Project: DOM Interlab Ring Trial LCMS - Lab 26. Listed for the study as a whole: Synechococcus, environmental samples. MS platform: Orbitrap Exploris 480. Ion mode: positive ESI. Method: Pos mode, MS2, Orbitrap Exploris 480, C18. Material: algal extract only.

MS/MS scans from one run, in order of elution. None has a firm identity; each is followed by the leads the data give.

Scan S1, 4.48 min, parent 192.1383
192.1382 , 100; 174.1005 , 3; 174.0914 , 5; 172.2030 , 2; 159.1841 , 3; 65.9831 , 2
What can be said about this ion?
Best ion formula, uncertain: C12H18NO+.

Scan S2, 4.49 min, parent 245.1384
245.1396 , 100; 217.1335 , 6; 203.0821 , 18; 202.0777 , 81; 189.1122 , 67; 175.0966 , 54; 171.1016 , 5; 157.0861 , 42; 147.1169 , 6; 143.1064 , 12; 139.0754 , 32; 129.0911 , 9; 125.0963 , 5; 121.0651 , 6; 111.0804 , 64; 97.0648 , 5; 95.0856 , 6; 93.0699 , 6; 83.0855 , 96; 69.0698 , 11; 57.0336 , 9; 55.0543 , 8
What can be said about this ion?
Mass differences fit C6H10O5 to 83.0855. Peaks explained: 189.1122 C9H17O4+, 175.0966 C8H15O4+, 111.0804 C7H11O+, 83.0855 C6H11+. Ion C12H21O5+, likely [M+H]+ of C12H20O5; structure open.

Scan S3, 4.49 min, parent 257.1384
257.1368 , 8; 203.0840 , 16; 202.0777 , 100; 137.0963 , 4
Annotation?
Ion formula C13H21O5+; adduct and structure open. Another ion of the same compound would help confirm this. Much of the strong signal is not assigned to this ion.

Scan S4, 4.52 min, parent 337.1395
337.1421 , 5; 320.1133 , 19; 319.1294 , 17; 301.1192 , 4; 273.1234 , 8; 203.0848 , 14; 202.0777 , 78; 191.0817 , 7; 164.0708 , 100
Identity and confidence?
Mass differences fit NH3 to 320.1133, H2O to 319.1294. Best ion formula, uncertain: C16H21N2O6+. The call may need more than this one scan.

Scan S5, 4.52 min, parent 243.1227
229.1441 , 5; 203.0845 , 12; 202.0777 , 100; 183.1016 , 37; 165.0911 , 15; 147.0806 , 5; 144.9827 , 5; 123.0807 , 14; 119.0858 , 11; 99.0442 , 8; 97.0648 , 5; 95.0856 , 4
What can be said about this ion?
Mass differences fit C2H4O2 to 183.1016. Fragment formulas: 183.1016 C10H15O3+, 165.0911 C10H13O2+, 147.0806 C10H11O+, 123.0807 C8H11O+, 119.0858 C9H11+, 99.0442 C5H7O2+. Best ion formula, uncertain: C12H19O5+. Much of the strong signal is not assigned to this ion.

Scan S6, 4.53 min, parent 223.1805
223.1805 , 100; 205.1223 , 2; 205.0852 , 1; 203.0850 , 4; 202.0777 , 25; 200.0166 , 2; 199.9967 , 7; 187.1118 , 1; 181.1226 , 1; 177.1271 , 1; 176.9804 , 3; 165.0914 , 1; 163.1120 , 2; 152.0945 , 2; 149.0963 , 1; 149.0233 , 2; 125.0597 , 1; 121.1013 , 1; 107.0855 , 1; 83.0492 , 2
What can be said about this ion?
Small ions: 163.1120 C11H15O+, 121.1013 C9H13+, 83.0492 C5H7O+. No formula scored well. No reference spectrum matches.

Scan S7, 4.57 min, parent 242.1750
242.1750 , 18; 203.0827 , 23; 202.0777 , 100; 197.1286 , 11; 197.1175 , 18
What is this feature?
Mass differences fit C2H7N to 197.1175. Ion formula C13H24NO3+; adduct and structure open. Another ion of the same compound would help confirm this. Much of the strong signal is not assigned to this ion.

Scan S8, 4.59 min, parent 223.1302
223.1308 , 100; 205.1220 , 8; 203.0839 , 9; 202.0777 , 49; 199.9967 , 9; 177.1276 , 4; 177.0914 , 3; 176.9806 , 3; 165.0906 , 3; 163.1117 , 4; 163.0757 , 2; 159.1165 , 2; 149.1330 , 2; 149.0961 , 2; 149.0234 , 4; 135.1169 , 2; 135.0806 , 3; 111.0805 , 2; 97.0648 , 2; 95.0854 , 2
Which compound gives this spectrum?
No formula scored well. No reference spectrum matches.
